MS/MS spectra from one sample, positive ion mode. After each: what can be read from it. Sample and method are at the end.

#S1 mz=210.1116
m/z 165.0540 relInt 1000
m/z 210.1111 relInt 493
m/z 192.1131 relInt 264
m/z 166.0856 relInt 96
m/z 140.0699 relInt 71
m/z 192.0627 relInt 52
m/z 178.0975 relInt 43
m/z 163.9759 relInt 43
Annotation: Low-mass fragments fit 140.0699 C7H10NO2+. RT = 42 s

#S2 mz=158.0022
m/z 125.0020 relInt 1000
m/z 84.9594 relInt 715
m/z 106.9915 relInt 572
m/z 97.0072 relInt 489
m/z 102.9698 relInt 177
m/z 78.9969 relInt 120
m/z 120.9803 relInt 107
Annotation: Likely calcium adduct ion: CaC6H4N3+. RT = 46 s

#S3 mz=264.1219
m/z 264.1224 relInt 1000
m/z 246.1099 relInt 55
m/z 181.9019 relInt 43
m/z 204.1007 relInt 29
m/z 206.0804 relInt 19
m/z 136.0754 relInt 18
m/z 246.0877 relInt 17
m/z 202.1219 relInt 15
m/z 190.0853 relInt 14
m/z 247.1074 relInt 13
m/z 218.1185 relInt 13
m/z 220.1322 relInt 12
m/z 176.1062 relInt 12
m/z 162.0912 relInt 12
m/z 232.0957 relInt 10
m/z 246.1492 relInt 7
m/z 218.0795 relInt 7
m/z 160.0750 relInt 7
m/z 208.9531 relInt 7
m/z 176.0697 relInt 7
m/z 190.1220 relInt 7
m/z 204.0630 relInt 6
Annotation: Low-mass fragments fit 136.0754 C8H10NO+. Possible markers: 136.0754 (tyrosine immonium). RT = 41 s

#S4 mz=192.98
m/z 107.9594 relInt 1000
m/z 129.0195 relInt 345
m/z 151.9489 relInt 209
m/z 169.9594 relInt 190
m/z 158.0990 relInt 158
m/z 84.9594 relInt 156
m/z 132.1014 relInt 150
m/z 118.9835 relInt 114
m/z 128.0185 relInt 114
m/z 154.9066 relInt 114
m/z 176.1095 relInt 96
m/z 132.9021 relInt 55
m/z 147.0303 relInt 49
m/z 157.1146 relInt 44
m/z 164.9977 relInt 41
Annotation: Likely inorganic or metal-containing ion. RT = 35 s

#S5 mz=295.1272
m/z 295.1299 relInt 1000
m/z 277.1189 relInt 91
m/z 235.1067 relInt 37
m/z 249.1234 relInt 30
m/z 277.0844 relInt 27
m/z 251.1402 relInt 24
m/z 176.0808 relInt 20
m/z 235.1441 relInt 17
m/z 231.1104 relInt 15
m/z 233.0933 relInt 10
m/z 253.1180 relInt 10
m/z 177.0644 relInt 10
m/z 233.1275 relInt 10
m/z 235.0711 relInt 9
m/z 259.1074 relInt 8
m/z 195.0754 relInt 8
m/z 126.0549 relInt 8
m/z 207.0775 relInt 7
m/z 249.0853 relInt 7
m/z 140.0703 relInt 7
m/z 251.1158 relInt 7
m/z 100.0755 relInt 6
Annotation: Low-mass fragments fit 140.0703 C7H10NO2+, 126.0549 C6H8NO2+, 100.0755 C5H10NO+. RT = 57 s

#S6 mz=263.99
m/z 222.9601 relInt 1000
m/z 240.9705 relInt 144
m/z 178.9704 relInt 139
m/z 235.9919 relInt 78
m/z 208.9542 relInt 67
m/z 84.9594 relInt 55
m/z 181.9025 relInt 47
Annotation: Likely inorganic or metal-containing ion. RT = 34 s

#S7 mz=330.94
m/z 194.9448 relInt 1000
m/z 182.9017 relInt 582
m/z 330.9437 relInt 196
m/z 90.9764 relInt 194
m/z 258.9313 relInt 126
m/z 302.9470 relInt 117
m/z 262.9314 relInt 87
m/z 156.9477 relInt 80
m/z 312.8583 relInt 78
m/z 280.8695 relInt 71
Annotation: Likely inorganic or metal-containing ion. RT = 35 s

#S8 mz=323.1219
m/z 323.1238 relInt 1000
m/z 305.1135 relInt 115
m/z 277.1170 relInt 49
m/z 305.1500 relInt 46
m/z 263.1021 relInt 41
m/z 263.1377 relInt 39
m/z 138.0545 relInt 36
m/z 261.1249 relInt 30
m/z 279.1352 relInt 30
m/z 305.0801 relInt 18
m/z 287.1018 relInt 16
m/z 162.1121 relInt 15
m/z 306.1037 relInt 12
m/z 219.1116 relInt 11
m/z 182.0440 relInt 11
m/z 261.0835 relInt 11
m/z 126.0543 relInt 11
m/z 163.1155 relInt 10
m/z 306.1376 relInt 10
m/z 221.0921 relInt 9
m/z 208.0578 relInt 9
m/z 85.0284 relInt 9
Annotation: Low-mass fragments fit 162.1121 C7H16NO3+, 138.0545 C7H8NO2+, 126.0543 C6H8NO2+, 85.0284 C4H5O2+. RT = 58 s

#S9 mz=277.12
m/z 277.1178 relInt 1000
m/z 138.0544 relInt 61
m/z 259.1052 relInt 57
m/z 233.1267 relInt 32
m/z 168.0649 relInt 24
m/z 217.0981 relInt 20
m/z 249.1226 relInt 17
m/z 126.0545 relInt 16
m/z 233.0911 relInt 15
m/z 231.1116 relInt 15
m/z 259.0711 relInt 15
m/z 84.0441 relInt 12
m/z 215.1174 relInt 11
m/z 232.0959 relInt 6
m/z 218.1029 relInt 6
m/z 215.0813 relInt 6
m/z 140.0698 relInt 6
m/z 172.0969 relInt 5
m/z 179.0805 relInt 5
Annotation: Low-mass fragments fit 140.0698 C7H10NO2+, 126.0545 C6H8NO2+, 84.0441 C4H6NO+. Possible markers: 84.0441 (glutamate or glutamine fragment). RT = 43 s

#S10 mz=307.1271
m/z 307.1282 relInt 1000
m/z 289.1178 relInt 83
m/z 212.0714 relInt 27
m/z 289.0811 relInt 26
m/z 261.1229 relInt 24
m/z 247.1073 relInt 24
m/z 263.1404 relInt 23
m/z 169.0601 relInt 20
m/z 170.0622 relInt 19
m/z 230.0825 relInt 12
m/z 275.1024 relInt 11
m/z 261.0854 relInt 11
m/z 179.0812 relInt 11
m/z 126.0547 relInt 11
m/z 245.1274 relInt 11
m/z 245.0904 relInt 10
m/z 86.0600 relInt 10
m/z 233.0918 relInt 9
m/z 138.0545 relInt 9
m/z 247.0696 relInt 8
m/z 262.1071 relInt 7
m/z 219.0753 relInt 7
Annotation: Low-mass fragments fit 169.0601 C7H9N2O3+, 138.0545 C7H8NO2+, 126.0547 C6H8NO2+, 86.0600 C4H8NO+. RT = 45 s

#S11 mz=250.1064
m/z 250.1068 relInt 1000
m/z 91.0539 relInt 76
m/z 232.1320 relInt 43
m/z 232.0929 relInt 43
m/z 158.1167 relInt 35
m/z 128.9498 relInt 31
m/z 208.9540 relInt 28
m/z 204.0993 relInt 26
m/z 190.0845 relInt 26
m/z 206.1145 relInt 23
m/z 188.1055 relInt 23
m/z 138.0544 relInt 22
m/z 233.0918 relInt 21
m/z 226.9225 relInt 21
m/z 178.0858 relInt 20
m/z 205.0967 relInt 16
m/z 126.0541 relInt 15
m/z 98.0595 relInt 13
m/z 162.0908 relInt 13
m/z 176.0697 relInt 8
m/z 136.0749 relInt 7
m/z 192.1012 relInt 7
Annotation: Low-mass fragments fit 138.0544 C7H8NO2+, 136.0749 C8H10NO+, 126.0541 C6H8NO2+, 98.0595 C5H8NO+, 91.0539 C7H7+. Possible markers: 91.0539 (benzyl or tropylium). RT = 43 s

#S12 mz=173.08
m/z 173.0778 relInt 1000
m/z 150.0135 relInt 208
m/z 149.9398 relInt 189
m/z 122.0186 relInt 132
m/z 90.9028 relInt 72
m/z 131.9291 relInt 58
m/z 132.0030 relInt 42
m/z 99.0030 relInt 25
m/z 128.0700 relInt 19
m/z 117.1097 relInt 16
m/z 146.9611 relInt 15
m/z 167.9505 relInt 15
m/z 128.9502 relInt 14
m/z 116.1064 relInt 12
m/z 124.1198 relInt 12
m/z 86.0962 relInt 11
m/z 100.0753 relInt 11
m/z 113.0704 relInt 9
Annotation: Low-mass fragments fit 128.0700 C6H10NO2+, 100.0753 C5H10NO+. RT = 39 s

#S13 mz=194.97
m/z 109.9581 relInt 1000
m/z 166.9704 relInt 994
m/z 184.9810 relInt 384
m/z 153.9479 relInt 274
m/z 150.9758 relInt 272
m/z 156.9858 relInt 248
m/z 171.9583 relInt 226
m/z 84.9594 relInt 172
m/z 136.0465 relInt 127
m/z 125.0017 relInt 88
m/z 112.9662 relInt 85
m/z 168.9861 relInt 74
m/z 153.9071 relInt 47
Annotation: Likely inorganic or metal-containing ion. RT = 35 s

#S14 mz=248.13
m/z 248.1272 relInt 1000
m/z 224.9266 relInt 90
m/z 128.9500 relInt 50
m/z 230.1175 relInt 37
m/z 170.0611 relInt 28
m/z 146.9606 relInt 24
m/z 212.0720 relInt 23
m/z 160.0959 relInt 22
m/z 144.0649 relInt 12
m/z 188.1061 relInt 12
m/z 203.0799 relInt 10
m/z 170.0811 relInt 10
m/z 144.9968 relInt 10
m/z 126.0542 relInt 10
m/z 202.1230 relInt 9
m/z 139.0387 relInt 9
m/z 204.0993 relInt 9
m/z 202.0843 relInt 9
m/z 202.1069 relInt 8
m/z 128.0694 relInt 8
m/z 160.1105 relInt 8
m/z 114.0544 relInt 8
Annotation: Low-mass fragments fit 160.0959 C7H14NO3+, 144.0649 C6H10NO3+, 114.0544 C5H8NO2+. RT = 44 s

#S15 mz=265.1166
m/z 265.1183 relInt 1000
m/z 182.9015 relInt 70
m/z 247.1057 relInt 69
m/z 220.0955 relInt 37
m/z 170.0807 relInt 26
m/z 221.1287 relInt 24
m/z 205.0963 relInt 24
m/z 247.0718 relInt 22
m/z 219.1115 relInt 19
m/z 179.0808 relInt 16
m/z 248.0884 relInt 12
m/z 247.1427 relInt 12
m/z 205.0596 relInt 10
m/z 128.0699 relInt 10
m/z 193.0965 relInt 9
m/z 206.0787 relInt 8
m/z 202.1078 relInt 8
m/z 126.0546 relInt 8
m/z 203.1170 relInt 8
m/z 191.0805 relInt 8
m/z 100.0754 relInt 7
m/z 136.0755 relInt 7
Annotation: Low-mass fragments fit 170.0807 C8H12NO3+, 136.0755 C8H10NO+, 128.0699 C6H10NO2+, 126.0546 C6H8NO2+, 100.0754 C5H10NO+. RT = 56 s

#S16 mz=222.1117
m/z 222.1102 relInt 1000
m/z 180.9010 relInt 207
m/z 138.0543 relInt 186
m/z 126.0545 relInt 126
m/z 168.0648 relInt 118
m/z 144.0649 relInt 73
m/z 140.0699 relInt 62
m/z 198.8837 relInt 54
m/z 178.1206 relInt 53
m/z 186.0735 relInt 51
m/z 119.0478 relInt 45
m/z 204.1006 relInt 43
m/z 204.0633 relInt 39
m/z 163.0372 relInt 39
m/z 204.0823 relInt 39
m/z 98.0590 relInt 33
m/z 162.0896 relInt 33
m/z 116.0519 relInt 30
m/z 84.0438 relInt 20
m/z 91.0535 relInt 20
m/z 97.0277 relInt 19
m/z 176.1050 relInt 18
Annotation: Low-mass fragments fit 168.0648 C8H10NO3+, 144.0649 C6H10NO3+, 140.0699 C7H10NO2+, 138.0543 C7H8NO2+, 126.0545 C6H8NO2+, 97.0277 C5H5O2+, 91.0535 C7H7+, 84.0438 C4H6NO+. RT = 47 s

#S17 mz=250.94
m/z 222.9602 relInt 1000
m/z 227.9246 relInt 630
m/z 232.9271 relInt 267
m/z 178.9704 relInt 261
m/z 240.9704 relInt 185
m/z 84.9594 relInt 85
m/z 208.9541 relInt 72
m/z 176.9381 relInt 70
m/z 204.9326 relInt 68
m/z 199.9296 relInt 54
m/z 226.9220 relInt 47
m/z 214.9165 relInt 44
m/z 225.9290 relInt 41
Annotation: Likely inorganic or metal-containing ion. RT = 35 s

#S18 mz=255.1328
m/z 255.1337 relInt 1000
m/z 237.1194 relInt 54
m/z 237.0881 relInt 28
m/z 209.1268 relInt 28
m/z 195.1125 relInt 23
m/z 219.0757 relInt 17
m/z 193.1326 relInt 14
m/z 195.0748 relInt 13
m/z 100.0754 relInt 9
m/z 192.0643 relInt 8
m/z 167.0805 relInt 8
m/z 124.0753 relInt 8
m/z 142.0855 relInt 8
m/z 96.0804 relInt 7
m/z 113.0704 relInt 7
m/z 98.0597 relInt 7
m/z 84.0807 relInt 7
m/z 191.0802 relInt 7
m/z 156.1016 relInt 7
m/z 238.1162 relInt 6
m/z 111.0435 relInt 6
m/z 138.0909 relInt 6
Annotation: Low-mass fragments fit 156.1016 C8H14NO2+, 142.0855 C7H12NO2+, 138.0909 C8H12NO+, 124.0753 C7H10NO+, 113.0704 C5H9N2O+, 111.0435 C6H7O2+, 100.0754 C5H10NO+, 98.0597 C5H8NO+, 96.0804 C6H10N+, 84.0807 C5H10N+. RT = 55 s

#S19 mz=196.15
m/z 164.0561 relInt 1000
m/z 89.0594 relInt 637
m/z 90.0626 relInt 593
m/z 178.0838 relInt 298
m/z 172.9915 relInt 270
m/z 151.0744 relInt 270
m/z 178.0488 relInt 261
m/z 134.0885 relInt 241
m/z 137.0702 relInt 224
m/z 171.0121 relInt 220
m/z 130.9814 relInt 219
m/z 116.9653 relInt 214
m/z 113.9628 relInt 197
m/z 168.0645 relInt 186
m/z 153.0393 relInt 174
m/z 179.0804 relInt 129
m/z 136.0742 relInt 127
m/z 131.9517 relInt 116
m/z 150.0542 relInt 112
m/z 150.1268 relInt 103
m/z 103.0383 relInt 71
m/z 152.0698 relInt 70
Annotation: Unknown. RT = 59 s

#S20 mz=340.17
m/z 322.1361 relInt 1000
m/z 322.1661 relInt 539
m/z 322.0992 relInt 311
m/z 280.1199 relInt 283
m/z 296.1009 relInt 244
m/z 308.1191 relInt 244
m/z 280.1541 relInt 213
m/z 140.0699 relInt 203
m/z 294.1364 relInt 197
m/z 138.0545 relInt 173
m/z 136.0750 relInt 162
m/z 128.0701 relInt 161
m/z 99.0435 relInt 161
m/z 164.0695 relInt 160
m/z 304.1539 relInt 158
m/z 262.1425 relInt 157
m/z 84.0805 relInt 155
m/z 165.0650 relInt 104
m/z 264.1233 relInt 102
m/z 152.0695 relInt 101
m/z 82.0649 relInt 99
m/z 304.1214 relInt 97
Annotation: Low-mass fragments fit 140.0699 C7H10NO2+, 138.0545 C7H8NO2+, 136.0750 C8H10NO+, 128.0701 C6H10NO2+, 99.0435 C5H7O2+, 84.0805 C5H10N+, 82.0649 C5H8N+. Possible markers: 136.0750 (tyrosine immonium), 84.0805 (lysine or pipecolate immonium). RT = 39 s

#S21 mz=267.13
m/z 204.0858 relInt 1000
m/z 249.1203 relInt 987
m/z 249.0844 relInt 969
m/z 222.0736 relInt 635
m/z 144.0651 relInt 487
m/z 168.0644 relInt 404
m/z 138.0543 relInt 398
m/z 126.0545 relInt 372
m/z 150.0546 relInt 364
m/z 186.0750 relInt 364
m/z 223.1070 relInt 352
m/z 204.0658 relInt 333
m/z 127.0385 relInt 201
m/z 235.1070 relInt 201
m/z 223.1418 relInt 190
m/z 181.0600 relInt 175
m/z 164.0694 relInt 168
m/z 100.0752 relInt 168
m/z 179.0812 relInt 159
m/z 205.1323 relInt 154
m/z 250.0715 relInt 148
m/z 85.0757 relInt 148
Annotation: Low-mass fragments fit 144.0651 C6H10NO3+, 127.0385 C6H7O3+, 126.0545 C6H8NO2+, 100.0752 C5H10NO+, 85.0757 C4H9N2+. RT = 44 s

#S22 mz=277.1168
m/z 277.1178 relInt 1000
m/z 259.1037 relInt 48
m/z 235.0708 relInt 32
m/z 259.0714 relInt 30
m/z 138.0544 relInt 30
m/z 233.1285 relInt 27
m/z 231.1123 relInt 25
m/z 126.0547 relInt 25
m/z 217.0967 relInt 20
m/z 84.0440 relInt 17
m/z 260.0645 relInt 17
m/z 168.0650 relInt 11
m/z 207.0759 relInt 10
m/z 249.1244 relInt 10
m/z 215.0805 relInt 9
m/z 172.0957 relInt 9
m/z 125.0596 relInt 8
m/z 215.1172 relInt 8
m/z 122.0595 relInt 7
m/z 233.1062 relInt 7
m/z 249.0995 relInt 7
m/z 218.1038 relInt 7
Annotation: Low-mass fragments fit 168.0650 C8H10NO3+, 138.0544 C7H8NO2+, 126.0547 C6H8NO2+, 125.0596 C7H9O2+, 122.0595 C7H8NO+, 84.0440 C4H6NO+. Possible markers: 84.0440 (glutamate or glutamine fragment). RT = 59 s

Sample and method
Source given for the study: environmental samples
Acquired on: Q Exactive
Study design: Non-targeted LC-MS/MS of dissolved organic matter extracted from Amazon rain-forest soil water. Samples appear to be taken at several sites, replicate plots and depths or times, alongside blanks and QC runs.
Setting: Amazon rain-forest soil
Material: soil dissolved organic matter
Extract: solid phase extraction (PPL), methanol
Method: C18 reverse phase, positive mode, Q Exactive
Title: Soil DOM
Accession: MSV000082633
